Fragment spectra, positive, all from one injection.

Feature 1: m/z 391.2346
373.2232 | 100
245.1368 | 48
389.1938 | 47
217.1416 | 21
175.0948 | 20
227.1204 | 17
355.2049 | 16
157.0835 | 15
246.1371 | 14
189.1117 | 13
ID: Losses from the precursor: H2O to 373.2232. It comes off at 3.2 min.

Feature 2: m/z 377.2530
359.2432 | 100 [C19H35O6+ (loss of H2O)]
217.1427 | 50 [C11H21O4+]
375.1795 | 34
149.0590 | 20 [C9H9O2+]
125.0892 | 17
360.2422 | 17
293.1855 | 12
155.0809 | 10
221.1034 | 10
249.0302 | 10
ID: Best ion formula, uncertain: C19H37O7+. It comes off at 3.3 min.

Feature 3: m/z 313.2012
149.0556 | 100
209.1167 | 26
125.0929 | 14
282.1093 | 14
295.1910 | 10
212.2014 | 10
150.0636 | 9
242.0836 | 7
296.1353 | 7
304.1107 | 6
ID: Best ion formula, uncertain: C17H29O5+. This scan alone may not settle the call. Some main peaks are unassigned, so the spectrum may be mixed. It comes off at 3.3 min.

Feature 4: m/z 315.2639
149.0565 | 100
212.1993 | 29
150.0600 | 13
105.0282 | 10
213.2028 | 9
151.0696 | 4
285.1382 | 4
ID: Composition C17H35N2O3+; not identified further. This scan alone may not settle the call. Some main peaks are unassigned, so the spectrum may be mixed. It comes off at 3.3 min.

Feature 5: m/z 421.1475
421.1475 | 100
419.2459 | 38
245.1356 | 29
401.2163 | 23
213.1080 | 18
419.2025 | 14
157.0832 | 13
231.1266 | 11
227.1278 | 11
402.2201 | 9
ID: Composition C19H26NaO9+; not identified further. Another ion of the same compound would help confirm this. It comes off at 3.3 min.

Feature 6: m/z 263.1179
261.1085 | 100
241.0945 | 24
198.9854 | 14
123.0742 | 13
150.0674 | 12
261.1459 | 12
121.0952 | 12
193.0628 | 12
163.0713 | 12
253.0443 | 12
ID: Low-mass fragments fit 121.0952 C4H13N2O2+. It comes off at 3.3 min.

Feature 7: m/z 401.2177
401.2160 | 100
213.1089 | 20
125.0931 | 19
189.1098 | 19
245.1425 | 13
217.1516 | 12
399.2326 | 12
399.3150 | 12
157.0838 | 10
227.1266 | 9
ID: Best ion formula, uncertain: C20H33O8+. Another ion of the same compound would help confirm this. It comes off at 3.3 min.

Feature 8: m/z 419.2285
401.2167 | 100 [C20H33O8+ (loss of H2O)]
227.1275 | 68 [C12H19O4+]
245.1367 | 39 [C12H21O5+]
213.1114 | 37 [C11H17O4+]
383.2062 | 31 [C20H31O7+ (loss of 2 H2O)]
231.1210 | 23 [C11H19O5+]
402.2170 | 16
175.0953 | 14 [C8H15O4+]
417.2239 | 12
157.0834 | 10
ID: Best ion formula, uncertain: C20H35O9+. It comes off at 3.3 min.

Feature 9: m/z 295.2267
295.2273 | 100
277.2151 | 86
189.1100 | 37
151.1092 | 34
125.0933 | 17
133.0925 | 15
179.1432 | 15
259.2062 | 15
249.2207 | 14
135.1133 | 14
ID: Composition C18H31O3+; not identified further. It comes off at 3.4 min.

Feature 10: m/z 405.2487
387.2408 | 100
217.1419 | 48 [C11H21O4+]
227.1261 | 42 [C12H19O4+]
245.1374 | 41 [C12H21O5+]
189.1135 | 34
369.2248 | 24 [C20H33O6+ (loss of 2 H2O)]
388.2402 | 22
125.0890 | 11
171.1001 | 10 [C9H15O3+]
403.2061 | 9
ID: Composition C20H37O8+; not identified further. Likely class: Fatty Acyls. Confidence 1.00. It comes off at 3.4 min.

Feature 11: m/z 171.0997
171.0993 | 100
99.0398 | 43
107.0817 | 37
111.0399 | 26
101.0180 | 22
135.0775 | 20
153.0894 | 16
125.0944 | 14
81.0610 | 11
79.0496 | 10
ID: Composition C9H15O3+; not identified further. This scan alone may not settle the call. It comes off at 3.4 min.

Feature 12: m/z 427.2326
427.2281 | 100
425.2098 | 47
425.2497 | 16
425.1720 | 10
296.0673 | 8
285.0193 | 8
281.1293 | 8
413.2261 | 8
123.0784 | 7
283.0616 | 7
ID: Composition C20H36NaO8+; not identified further. Another ion of the same compound would help confirm this. It comes off at 3.4 min.

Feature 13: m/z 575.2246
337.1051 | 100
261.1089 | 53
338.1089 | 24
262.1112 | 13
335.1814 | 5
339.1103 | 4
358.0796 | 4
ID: Best ion formula, uncertain: C31H36NaO9+. Confidence 0.60. It comes off at 3.4 min.

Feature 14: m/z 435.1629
435.1629 | 100 [C20H28NaO9+ (precursor)]
245.1356 | 30
227.1288 | 28 [C12H19O4+]
415.2337 | 19
171.0987 | 14 [C7H16NaO3+]
433.2231 | 12
397.2281 | 8
125.0908 | 8
189.1112 | 8 [C9H17O4+]
228.1291 | 6
ID: Best ion formula, uncertain: C20H28NaO9+. This scan alone may not settle the call. Confidence 0.75. It comes off at 3.5 min.

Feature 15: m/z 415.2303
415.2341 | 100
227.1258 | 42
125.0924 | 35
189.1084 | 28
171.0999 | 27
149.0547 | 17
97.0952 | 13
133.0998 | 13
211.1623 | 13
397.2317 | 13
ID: Best ion formula, uncertain: C21H35O8+. Another ion of the same compound would help confirm this. It comes off at 3.5 min.

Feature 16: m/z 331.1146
331.1144 | 100 [C18H19O6+ (precursor)]
149.0578 | 94 [C9H9O2+]
150.0641 | 13
95.0834 | 13 [C7H11+]
291.1411 | 11
329.1885 | 10
229.1655 | 8
329.1351 | 8
234.1159 | 7
251.0760 | 7
ID: Likely formula C18H18O6 ([M+H]+, ion C18H19O6+). Likely class: Benzene and substituted derivatives. This scan alone may not settle the call. Confidence 0.87. It comes off at 3.5 min.
Chance of each structure for C18H18O6 [M+H]+: O=C(OCCOCCOC(=O)c1ccc(O)cc1)c1ccccc1 (in silico) 0.14 | O=C(OCCOCCOC(=O)c1ccccc1O)c1ccccc1 (in silico) 0.05 | other 0.81

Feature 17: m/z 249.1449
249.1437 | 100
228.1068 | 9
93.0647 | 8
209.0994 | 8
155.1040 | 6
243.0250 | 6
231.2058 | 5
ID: Best ion formula, uncertain: C13H22NaO3+. Another ion of the same compound would help confirm this. It comes off at 3.5 min.

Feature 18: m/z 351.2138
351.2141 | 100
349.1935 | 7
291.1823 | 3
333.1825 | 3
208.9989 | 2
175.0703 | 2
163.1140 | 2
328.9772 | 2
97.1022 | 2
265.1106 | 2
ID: Best ion formula, uncertain: C20H31O5+. This scan alone may not settle the call. It comes off at 3.5 min.

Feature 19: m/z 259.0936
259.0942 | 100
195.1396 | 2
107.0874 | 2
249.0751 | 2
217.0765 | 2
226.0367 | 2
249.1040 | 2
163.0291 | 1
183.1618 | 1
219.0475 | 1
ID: Best ion formula, uncertain: C13H16NaO4+. This scan alone may not settle the call. It comes off at 3.5 min.

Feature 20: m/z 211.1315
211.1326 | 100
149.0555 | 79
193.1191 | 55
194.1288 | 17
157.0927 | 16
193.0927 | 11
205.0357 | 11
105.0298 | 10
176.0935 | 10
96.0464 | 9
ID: Composition C12H19O3+; not identified further. This scan alone may not settle the call. It comes off at 3.6 min.

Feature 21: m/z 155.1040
109.0968 | 100
137.0927 | 33 [C7H14NaO+ (loss of H2O)]
155.1051 | 26 [C7H16NaO2+ (precursor)]
110.1008 | 6
95.0802 | 6
113.0562 | 4
ID: Best ion formula, uncertain: C7H16NaO2+. Confidence 0.70. It comes off at 3.6 min.

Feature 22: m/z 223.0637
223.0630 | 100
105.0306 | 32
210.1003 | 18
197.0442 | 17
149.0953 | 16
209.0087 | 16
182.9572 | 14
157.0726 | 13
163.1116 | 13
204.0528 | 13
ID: Likely siloxane background ion. This scan alone may not settle the call. Confidence 0.93. It comes off at 3.6 min.

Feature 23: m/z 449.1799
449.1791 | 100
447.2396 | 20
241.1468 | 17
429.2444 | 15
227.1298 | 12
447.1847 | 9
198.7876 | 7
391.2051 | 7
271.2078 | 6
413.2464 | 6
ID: Not annotated. It comes off at 3.6 min.

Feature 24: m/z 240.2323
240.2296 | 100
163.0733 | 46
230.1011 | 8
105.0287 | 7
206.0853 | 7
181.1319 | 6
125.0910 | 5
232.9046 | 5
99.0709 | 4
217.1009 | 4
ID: Best ion formula, uncertain: C15H30NO+. May be an in-source fragment. It comes off at 3.6 min.

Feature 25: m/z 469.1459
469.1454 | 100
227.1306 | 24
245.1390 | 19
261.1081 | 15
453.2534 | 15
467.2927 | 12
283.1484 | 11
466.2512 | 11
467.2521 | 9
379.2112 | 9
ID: Composition C23H26NaO9+; not identified further. Another ion of the same compound would help confirm this. It comes off at 3.7 min.

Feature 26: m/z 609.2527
609.2521 | 100 [C28H42NaO13+ (precursor)]
607.3443 | 54
337.1072 | 39 [C11H22NaO10+]
607.2758 | 21
207.1000 | 20
549.2232 | 20 [C26H38NaO11+ (loss of C2H4O2)]
355.2320 | 17 [C16H35O8+]
432.2728 | 16
591.3097 | 15
607.4182 | 13
ID: Best ion formula, uncertain: C28H42NaO13+. This scan alone may not settle the call. Confidence 0.80. It comes off at 3.7 min.

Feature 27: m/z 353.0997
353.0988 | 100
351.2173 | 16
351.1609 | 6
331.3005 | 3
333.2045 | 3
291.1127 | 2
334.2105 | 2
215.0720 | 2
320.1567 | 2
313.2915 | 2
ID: Best ion formula, uncertain: C18H18NaO6+. Another ion of the same compound would help confirm this. It comes off at 3.7 min.

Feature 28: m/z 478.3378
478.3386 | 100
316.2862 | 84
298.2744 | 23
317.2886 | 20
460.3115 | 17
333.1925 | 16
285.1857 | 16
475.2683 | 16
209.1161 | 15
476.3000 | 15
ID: Best ion formula, uncertain: C24H48NO8+. This scan alone may not settle the call. It comes off at 3.7 min.

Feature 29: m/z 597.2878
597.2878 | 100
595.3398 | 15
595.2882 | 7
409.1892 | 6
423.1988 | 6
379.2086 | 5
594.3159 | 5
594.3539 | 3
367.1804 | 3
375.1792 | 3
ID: Composition C28H46NaO12+; not identified further. Another ion of the same compound would help confirm this. It comes off at 3.8 min.

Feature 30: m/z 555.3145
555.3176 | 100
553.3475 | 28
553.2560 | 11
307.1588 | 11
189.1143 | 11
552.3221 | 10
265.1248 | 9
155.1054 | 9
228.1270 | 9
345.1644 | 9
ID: Best ion formula, uncertain: C27H48NaO10+. Another ion of the same compound would help confirm this. It comes off at 3.8 min.

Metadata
Organism or sample type: Homo sapiens
Instrument: maXis
Clinical group: healthy
Material: skin
Project: DrugMetabolism
